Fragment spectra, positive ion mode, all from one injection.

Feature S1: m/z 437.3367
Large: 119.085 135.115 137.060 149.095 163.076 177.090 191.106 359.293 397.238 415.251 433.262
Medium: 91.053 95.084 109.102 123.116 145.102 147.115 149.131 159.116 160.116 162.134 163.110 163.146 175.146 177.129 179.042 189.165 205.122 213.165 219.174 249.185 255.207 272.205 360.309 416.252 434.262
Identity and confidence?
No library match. No formula scored well. Fragments with one fitting formula: 159.116 C12H15+, 137.060 C8H9O2+, 123.116 C9H15+, 119.085 C9H11+, 109.102 C8H13+. Retention 7.0 min.

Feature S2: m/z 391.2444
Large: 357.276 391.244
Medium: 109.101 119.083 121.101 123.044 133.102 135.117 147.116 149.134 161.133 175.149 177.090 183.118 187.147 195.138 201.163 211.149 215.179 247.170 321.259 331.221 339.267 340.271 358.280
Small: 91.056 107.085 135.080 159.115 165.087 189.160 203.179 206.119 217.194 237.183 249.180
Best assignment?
Best ion formula, uncertain: C21H36NaO5+. Retention 7.1 min.

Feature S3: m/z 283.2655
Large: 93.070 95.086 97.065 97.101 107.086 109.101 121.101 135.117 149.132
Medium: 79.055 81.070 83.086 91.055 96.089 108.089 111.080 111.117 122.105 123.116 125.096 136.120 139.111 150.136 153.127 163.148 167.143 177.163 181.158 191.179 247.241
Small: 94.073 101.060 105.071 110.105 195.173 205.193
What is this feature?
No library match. No formula scored well. Fragments with one fitting formula: 83.086 C6H11+. Retention 7.2 min.

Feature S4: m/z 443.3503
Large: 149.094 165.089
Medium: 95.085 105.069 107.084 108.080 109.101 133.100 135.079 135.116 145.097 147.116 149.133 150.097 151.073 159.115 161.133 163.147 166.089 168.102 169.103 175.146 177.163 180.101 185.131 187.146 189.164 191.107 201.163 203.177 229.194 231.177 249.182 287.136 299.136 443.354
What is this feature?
Best ion formula, uncertain: C29H47O3+. Some main peaks are unassigned, so the spectrum may be mixed. Retention 6.6 min.

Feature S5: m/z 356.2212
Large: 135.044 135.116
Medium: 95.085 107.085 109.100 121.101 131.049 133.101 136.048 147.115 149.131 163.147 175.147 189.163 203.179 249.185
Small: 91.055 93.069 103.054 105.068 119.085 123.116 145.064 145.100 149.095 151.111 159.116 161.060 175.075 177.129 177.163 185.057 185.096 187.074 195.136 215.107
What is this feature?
Best ion formula, uncertain: C22H30NO3+. Confidence 0.88. Retention 7.0 min.
Peak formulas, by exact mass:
93.069 = C7H9+
95.085 = C7H11+
103.054 = C8H7+
107.085 = C8H11+
109.100 = C8H13+
119.085 = C9H11+
121.101 = C9H13+
123.116 = C9H15+
131.049 = C9H7O+
133.101 = C10H13+
135.044 = C8H7O2+
135.116 = C10H15+
145.064 = C10H9O+
145.100 = C11H13+
149.095 = C10H13O+
149.131 = C11H17+
151.111 = C10H15O+
159.116 = C12H15+
161.060 = C10H9O2+
163.147 = C12H19+
175.075 = C11H11O2+
175.147 = C13H19+
177.163 = C13H21+
185.096 = C13H13O+
187.074 = C12H11O2+
189.163 = C14H21+
203.179 = C15H23+
249.185 = C16H25O2+

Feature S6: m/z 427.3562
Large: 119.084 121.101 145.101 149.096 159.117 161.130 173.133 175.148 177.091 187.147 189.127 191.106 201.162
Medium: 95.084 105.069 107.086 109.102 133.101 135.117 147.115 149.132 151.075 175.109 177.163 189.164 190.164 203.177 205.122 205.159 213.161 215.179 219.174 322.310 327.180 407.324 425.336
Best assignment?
C29H47O2+; most likely C29H46O2 as [M+H]+. No structure assigned. Confidence 0.82. Retention 6.7 min.
Peak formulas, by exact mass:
105.069 = C8H9+
107.086 = C8H11+
109.102 = C8H13+
119.084 = C9H11+
121.101 = C9H13+
133.101 = C10H13+
135.117 = C10H15+
145.101 = C11H13+
147.115 = C11H15+
149.096 = C10H13O+
149.132 = C11H17+
151.075 = C9H11O2+
159.117 = C12H15+
173.133 = C13H17+
175.148 = C13H19+
177.091 = C11H13O2+
177.163 = C13H21+
187.147 = C14H19+
189.127 = C13H17O+
189.164 = C14H21+
191.106 = C12H15O2+
205.122 = C13H17O2+
205.159 = C14H21O+
215.179 = C16H23+
219.174 = C15H23O+

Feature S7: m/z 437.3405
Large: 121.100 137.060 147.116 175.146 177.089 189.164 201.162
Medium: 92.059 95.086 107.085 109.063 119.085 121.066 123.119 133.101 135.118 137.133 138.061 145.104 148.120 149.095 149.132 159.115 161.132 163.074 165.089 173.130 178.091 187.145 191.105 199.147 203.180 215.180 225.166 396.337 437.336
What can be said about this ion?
Ion formula C30H45O2+; adduct and structure open. Retention 6.8 min.

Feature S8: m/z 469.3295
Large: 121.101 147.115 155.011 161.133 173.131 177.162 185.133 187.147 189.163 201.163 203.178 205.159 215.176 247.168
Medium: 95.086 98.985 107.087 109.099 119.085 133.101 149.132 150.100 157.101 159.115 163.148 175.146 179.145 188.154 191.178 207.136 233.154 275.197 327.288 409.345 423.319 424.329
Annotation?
Ion formula C30H45O4+; adduct and structure open. This scan alone may not settle the call. Retention 6.8 min.

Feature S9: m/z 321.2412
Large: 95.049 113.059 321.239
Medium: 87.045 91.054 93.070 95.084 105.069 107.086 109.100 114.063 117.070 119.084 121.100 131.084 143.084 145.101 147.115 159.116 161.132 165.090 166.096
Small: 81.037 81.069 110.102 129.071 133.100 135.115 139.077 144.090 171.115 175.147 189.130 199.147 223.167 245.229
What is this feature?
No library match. Ranked ion formulas (unconfirmed): C20H33O3+ (score 0.77, explains 67%). If C20H33O3+: main product ions: 175.147 C13H19+, 165.090 C10H13O2+, 161.132 C12H17+, 159.116 C12H15+, 147.115 C11H15+, 145.101 C11H13+, 143.084 C11H11+, 135.115 C10H15+, 133.100 C10H13+, 121.100 C9H13+, 119.084 C9H11+, 117.070 C9H9+, 113.059 C6H9O2+, 109.100 C8H13+, 107.086 C8H11+, 105.069 C8H9+, 95.049 C6H7O+, 93.070 C7H9+, 91.054 C7H7+. Retention 7.4 min.

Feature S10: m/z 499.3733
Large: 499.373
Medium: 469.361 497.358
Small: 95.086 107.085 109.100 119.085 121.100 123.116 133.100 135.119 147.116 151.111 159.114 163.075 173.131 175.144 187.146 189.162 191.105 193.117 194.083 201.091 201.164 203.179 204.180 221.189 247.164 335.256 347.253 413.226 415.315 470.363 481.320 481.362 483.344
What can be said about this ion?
Best ion formula, uncertain: C30H52NaO4+. This scan alone may not settle the call. Confidence 0.76. Retention 6.8 min.
Peak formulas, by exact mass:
95.086 = C7H11+
107.085 = C8H11+
109.100 = C8H13+
119.085 = C9H11+
123.116 = C9H15+
133.100 = C10H13+
147.116 = C11H15+
151.111 = C10H15O+
163.075 = C10H11O2+
187.146 = C14H19+
189.162 = C14H21+
191.105 = C12H15O2+
201.091 = C13H13O2+
203.179 = C15H23+
221.189 = C15H25O+
335.256 = C21H35O3+
347.253 = C20H36NaO3+
415.315 = C25H44NaO3+ (loss of C5H8O)
481.362 = C30H50NaO3+ (loss of H2O)
483.344 = C29H48NaO4+ (loss of CH4)
499.373 = precursor
Structure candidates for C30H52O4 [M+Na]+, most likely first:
Protopanaxatriol, CC(C)=CCCC(C)(O)C1CCC2(C)C1C(O)CC1C3(C)CCC(O)C(C)(C)C3C(O)CC12C: 0.19
Panaxatriol, CC1(C)CCCC(C)(C2CCC3(C)C2C(O)CC2C4(C)CCC(O)C(C)(C)C4C(O)CC23C)O1: 0.04
none of these: 0.77

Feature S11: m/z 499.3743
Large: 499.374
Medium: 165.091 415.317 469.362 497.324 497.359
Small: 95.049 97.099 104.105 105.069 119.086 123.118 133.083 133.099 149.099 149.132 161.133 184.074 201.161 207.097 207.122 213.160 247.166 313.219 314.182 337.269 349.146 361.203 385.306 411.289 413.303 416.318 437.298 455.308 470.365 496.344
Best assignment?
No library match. No formula scored well. Neutral losses: CH2O to 469.362. Fragments with one fitting formula: 165.091 C10H13O2+, 161.133 C12H17+, 149.132 C11H17+, 105.069 C8H9+, 95.049 C6H7O+. Retention 6.6 min.

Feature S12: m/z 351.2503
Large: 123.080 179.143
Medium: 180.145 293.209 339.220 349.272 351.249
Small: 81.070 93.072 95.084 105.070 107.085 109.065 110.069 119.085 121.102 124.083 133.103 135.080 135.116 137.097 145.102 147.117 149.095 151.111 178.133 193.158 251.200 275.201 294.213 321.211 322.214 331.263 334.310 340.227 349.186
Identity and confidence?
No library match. No formula scored well. Fragments with one fitting formula: 151.111 C10H15O+, 123.080 C8H11O+, 109.065 C7H9O+. Retention 7.3 min.

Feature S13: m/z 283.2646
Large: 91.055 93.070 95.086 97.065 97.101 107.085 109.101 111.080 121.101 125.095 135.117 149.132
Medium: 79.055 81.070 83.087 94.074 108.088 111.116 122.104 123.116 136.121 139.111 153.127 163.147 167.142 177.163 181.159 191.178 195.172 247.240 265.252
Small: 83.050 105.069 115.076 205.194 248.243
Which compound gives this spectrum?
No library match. No formula scored well. Fragments with one fitting formula: 139.111 C9H15O+, 123.116 C9H15+, 111.080 C7H11O+, 109.101 C8H13+, 97.101 C7H13+, 97.065 C6H9O+, 95.086 C7H11+, 81.070 C6H9+. Retention 7.2 min.

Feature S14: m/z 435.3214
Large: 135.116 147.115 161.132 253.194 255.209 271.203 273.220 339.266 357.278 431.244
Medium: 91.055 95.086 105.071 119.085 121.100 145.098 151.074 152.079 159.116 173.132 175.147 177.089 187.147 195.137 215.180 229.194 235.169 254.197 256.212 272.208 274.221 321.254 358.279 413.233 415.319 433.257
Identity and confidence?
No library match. No formula scored well. Fragments with one fitting formula: 173.132 C13H17+, 161.132 C12H17+, 159.116 C12H15+, 135.116 C10H15+, 121.100 C9H13+, 119.085 C9H11+, 95.086 C7H11+. Retention 7.1 min.

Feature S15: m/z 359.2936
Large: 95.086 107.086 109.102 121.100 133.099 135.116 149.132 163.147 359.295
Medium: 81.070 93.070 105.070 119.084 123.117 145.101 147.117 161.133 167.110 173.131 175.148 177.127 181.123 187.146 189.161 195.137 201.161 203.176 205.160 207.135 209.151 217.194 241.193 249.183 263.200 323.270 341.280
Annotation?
Tentatively Lithocholic acid, CC(CCC(=O)O)C1CCC2C3CCC4CC(O)CCC4(C)C3CCC12C (C24H40O3, [M+H-H2O]+). Likely class: Steroids and steroid derivatives. Confidence 0.59. Retention 6.8 min.
Peak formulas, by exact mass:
81.070 = C6H9+
93.070 = C7H9+
95.086 = C7H11+
105.070 = C8H9+
107.086 = C8H11+
121.100 = C9H13+
123.117 = C9H15+
135.116 = C10H15+
145.101 = C11H13+
147.117 = C11H15+
149.132 = C11H17+
163.147 = C12H19+
173.131 = C13H17+
175.148 = C13H19+
177.127 = C12H17O+
181.123 = C11H17O2+
195.137 = C12H19O2+
217.194 = C16H25+
241.193 = C18H25+
249.183 = C16H25O2+
263.200 = C17H27O2+ (loss of C7H12)
359.295 = precursor
Structure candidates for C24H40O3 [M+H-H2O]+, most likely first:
Lithocholic acid, CC(CCC(=O)O)C1CCC2C3CCC4CC(O)CCC4(C)C3CCC12C: 0.59
CC(CCC(=O)O)C1CCC2C3CCC4CCCC(O)C4(C)C3CCC12C: 0.04
7alpha-Hydroxy-5beta-cholan-24-oic Acid, CC(CCC(=O)O)C1CCC2C3C(O)CC4CCCCC4(C)C3CCC12C: 0.03
none of these: 0.34

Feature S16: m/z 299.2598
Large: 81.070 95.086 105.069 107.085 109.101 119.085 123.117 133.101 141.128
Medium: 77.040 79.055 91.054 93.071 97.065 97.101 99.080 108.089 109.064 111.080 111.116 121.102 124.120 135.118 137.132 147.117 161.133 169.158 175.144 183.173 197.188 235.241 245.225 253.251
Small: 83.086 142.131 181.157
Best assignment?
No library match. No formula scored well. Fragments with one fitting formula: 111.080 C7H11O+, 109.101 C8H13+, 99.080 C6H11O+, 97.101 C7H13+, 97.065 C6H9O+, 95.086 C7H11+, 91.054 C7H7+, 81.070 C6H9+, 79.055 C6H7+. Retention 7.4 min.

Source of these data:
Organism: Homo sapiens
Mass spectrometer: maXis (Bruker Daltonics maXis series)
Preparation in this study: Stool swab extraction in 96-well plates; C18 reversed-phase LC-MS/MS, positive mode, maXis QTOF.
Material: human stool
Dose: dilution factor 2
Study: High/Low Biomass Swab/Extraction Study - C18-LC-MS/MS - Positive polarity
